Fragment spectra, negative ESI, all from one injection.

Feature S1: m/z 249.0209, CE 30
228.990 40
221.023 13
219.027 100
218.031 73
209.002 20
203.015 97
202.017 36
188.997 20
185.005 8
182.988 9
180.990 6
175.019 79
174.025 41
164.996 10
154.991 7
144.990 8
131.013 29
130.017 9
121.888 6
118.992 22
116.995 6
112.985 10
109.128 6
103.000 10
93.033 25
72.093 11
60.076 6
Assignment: Neutral losses: CO to 221.023, CH2O2 to 203.015, C2H2O3 to 175.019. Retention 10.4 min.

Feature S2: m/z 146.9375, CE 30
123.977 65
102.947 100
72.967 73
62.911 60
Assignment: Likely inorganic or metal-containing ion. (p = 0.65). Retention 10.4 min.

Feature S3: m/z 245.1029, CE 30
245.103 10 C11H17O6- precursor
224.997 44
218.031 7
216.987 3
216.039 6
204.988 89
202.036 3
188.101 6
187.097 100 C9H15O4- (C2H2O2 lost)
185.117 19
185.000 3
183.138 3
180.988 37
178.990 4
154.805 3
125.096 4
115.019 8
114.023 7
108.885 3
87.007 3
83.049 8 C5H7O- (C6H10O5 lost)
75.007 86 C2H3O3- (C9H14O3 lost)
71.943 4
59.012 10 C2H3O2- (C9H14O4 lost)
Assignment: Ion formula probably C11H17O6-. (p = 0.84). Retention 10.4 min.

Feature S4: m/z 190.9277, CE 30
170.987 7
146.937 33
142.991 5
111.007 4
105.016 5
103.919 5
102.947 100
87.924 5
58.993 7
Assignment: Likely inorganic or metal-containing ion. (p = 0.80). Retention 10.5 min.

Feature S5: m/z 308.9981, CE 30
248.996 7
245.001 6
228.990 8
224.994 52 C6H3F5NaO2- (CH2F2O2 lost)
220.983 4
204.988 100
182.986 4
Assignment: Ion formula probably C7H5F7NaO4-. This ion alone may not settle the call. (p = 0.66). Retention 10.6 min.

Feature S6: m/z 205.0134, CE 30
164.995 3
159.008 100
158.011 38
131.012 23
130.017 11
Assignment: Ion formula probably C10H5O5-. This ion alone may not settle the call. (p = 0.66). Retention 10.7 min.

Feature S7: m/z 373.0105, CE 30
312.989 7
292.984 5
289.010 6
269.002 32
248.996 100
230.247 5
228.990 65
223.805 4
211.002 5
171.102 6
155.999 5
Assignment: Likely metal adduct ion. (p = 0.55). Retention 10.7 min.

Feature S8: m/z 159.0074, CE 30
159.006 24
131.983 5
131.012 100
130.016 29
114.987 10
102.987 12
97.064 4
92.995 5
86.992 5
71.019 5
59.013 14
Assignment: C9H3O3-; most likely C9H4O3 as [M-H]-. No structure assigned. (p = 0.83). Retention 10.7 min.

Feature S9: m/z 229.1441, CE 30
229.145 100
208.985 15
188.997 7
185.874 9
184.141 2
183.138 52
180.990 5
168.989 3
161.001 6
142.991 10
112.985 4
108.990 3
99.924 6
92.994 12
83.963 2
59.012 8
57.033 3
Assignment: Neutral losses: CH2O2 to 183.138. Formula candidates: C12H21O4- 0.47. Retention 10.7 min.

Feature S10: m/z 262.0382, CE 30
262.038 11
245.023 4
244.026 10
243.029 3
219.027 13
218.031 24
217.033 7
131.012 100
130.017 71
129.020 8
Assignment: Likely metal adduct ion. (p = 0.60). Retention 10.7 min.

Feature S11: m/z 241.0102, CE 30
223.029 14
220.983 100
200.997 17
200.003 7
192.988 37 C5F7- (CH4O2 lost)
180.992 13
177.013 14 C5H3F6- (CHFO2 lost)
165.090 10
158.986 8 C4F5O- (C2H4F2O lost)
157.007 43 C5H2F5- (CH2F2O2 lost)
154.991 99 C5F5- (CH4F2O2 lost)
142.991 8 C4F5- (C2H4F2O2 lost)
137.000 18 C5HF4- (CH3F3O2 lost)
62.987 10 CFO2- (C5H4F6 lost)
55.964 6
Assignment: Ion formula probably C6H4F7O2-. (p = 0.81). Retention 10.8 min.

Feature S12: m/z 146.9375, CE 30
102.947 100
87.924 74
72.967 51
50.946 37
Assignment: Likely inorganic or metal-containing ion. (p = 0.65). Retention 10.8 min.

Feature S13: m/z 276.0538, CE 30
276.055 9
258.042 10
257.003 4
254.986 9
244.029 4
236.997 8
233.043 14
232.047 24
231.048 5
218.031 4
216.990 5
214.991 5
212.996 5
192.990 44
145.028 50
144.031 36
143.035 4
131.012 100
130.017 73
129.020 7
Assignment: Formula candidates: C13H11ClN3O2- 0.13. Retention 10.8 min.

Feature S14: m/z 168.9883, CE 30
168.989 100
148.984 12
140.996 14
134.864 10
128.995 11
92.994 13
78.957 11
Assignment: Likely inorganic or metal-containing ion. This scan alone may not settle the call. (p = 0.78). Retention 10.8 min.

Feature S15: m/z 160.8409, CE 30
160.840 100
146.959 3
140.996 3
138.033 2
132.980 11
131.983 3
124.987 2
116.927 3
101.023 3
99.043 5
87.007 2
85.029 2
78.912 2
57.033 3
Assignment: Likely inorganic or metal-containing ion. This scan alone may not settle the call. (p = 0.78). Retention 10.9 min.

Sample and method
Source: Homo sapiens
Mass spectrometer: Agilent 6545 QTOF
Material: breast cancer cells
Genotype: control (empty vector)
Strain: MDA-MB-231
Extract: 80% methanol
Sample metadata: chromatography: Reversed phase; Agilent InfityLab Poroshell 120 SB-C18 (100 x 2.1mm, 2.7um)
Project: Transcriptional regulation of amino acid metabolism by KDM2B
